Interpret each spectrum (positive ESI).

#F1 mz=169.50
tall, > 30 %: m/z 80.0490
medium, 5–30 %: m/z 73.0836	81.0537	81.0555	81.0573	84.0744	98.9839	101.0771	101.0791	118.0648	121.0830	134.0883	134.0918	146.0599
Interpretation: Formula: undetermined. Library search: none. tR 2.2 min.

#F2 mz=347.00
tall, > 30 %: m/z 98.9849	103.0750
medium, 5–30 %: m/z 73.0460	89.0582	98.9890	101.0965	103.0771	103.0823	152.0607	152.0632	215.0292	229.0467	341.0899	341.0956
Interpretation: Fragments with one fitting formula: 103.0750 C5H11O2+, 101.0965 C6H13O+. Formula: undetermined. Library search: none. tR 2.2 min.

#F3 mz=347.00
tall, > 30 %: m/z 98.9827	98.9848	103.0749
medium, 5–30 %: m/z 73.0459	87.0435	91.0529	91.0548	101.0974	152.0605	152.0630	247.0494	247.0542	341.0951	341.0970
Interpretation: Formula: undetermined. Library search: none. tR 2.0 min.

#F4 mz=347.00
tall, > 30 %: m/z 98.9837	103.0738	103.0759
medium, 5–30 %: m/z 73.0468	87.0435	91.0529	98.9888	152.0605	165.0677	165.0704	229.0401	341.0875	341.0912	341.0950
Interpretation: Fragments with one fitting formula: 103.0759 C5H11O2+. Formula: undetermined. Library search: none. tR 2.2 min.

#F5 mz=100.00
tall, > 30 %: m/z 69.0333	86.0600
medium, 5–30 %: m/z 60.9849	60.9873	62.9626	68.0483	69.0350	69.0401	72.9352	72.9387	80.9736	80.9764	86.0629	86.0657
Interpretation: Formula: undetermined. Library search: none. tR 2.2 min.

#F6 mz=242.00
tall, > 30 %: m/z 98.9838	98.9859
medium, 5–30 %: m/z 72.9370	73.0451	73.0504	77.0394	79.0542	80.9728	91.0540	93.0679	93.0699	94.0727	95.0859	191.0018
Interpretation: Formula: undetermined. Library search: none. tR 2.0 min.

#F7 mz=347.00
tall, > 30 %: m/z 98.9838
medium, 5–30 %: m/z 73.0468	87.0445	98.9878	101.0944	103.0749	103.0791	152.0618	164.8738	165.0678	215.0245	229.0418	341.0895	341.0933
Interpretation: Fragments with one fitting formula: 87.0445 C4H7O2+. Formula: undetermined. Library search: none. tR 2.0 min.

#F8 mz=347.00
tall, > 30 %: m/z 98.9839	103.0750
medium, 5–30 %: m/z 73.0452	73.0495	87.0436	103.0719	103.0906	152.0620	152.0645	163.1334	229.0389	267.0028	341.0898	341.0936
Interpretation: Fragments with one fitting formula: 103.0750 C5H11O2+. Formula: undetermined. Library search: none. tR 2.2 min.

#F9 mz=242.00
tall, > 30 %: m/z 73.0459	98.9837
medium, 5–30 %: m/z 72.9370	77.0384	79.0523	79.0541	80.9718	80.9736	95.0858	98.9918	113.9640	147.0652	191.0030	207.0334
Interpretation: Formula: undetermined. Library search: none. tR 2.1 min.

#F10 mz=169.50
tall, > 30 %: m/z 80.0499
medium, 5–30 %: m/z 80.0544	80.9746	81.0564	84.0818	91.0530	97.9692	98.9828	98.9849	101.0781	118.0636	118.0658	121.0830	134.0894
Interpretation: Formula: undetermined. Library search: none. tR 2.2 min.

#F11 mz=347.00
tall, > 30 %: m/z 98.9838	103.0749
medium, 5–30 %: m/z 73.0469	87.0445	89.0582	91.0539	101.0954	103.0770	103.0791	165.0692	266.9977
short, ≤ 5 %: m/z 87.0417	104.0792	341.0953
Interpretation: Fragments with one fitting formula: 91.0539 C7H7+, 87.0445 C4H7O2+. Formula: undetermined. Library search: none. tR 2.0 min.

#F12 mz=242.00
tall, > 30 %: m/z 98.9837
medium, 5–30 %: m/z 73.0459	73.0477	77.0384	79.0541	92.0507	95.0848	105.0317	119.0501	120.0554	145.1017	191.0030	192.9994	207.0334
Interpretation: Formula: undetermined. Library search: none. tR 2.1 min.

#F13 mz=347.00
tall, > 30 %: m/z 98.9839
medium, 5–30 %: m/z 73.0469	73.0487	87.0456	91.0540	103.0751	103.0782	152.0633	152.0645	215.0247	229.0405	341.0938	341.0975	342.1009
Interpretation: Fragments with one fitting formula: 103.0751 C5H11O2+, 91.0540 C7H7+. Formula: undetermined. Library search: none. tR 2.0 min.

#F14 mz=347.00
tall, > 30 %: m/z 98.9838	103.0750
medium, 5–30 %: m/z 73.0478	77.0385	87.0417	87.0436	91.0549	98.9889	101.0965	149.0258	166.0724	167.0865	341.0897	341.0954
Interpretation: Fragments with one fitting formula: 103.0750 C5H11O2+, 101.0965 C6H13O+, 77.0385 C6H5+. Formula: undetermined. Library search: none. tR 2.0 min.

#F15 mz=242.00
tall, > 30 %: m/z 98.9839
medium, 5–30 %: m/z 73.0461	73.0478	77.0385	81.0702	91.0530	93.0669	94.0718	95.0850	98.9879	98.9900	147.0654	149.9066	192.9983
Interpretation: Formula: undetermined. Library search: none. tR 2.0 min.

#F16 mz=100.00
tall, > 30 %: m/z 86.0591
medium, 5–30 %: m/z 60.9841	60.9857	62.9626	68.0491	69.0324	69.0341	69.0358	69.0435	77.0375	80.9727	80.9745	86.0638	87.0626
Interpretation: Formula: undetermined. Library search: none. tR 2.1 min.

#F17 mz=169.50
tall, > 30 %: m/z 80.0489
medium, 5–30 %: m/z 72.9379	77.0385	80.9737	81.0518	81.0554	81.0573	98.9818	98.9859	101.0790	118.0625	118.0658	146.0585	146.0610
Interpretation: Formula: undetermined. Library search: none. tR 2.1 min.

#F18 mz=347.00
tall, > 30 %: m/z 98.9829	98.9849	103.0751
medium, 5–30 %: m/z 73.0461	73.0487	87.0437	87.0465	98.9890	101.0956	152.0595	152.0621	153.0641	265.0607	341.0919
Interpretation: Fragments with one fitting formula: 103.0751 C5H11O2+, 87.0437 C4H7O2+. Formula: undetermined. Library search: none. tR 2.1 min.

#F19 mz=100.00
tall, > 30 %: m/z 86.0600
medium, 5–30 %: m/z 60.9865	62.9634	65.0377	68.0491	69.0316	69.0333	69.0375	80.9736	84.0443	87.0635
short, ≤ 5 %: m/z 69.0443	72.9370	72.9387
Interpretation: Formula: undetermined. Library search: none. tR 2.2 min.

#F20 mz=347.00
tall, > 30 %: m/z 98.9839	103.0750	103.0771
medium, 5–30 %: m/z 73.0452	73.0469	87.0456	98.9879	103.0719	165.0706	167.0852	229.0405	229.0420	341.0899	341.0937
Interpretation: Fragments with one fitting formula: 103.0750 C5H11O2+. Formula: undetermined. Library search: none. tR 2.2 min.

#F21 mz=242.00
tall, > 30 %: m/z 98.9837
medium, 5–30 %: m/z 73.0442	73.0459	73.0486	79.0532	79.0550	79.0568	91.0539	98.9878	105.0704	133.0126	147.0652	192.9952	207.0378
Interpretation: Formula: undetermined. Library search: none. tR 2.1 min.

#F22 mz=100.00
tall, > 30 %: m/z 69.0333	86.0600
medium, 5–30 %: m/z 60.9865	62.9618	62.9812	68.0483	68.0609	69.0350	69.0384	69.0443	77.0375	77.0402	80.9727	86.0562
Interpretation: Formula: undetermined. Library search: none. tR 2.2 min.

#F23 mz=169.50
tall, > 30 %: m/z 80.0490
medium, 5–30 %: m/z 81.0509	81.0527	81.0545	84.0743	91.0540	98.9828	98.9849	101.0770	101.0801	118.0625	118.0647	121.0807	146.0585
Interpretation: Formula: undetermined. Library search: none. tR 2.2 min.

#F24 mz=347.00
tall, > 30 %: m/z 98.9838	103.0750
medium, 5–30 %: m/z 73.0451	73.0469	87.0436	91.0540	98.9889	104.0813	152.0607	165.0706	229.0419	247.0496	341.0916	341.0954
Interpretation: Fragments with one fitting formula: 103.0750 C5H11O2+, 91.0540 C7H7+. Formula: undetermined. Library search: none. tR 2.2 min.

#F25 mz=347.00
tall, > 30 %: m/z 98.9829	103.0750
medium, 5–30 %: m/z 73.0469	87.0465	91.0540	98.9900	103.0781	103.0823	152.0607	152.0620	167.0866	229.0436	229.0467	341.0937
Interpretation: Fragments with one fitting formula: 103.0750 C5H11O2+, 91.0540 C7H7+. Formula: undetermined. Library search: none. tR 2.0 min.

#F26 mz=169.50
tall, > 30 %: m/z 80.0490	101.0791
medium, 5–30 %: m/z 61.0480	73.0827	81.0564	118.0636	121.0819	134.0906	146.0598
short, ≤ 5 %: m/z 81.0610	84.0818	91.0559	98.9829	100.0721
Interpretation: Formula: undetermined. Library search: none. tR 2.2 min.

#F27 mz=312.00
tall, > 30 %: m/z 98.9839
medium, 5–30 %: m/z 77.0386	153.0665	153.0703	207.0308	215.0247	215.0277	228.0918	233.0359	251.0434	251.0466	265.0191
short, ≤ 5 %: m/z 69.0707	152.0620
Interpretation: Fragments with one fitting formula: 77.0386 C6H5+. Formula: undetermined. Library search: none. tR 2.0 min.

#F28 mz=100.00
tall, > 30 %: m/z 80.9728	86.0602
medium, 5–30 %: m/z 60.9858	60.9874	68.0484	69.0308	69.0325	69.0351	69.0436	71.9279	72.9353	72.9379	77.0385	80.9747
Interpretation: Formula: undetermined. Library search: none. tR 2.2 min.

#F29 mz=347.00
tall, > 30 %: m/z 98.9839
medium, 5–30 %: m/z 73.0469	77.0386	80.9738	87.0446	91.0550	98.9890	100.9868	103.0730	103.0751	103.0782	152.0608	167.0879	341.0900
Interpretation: Fragments with one fitting formula: 103.0751 C5H11O2+, 77.0386 C6H5+. Formula: undetermined. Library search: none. tR 2.1 min.

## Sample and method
Run type: blank
Method: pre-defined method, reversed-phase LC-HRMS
